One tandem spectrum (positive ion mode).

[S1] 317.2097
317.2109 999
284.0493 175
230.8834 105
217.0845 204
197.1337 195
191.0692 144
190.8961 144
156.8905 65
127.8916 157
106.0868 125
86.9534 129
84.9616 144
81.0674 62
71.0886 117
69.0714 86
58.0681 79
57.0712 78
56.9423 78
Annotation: Ion formula probably C20H29O3+. This spectrum alone may not be enough to confirm it. RT = 1745 s

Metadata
Source given for the study: vinegar
Instrument: Agilent 5977B,  TripleTOF5600
This injection: material: commercial vinegar
Project: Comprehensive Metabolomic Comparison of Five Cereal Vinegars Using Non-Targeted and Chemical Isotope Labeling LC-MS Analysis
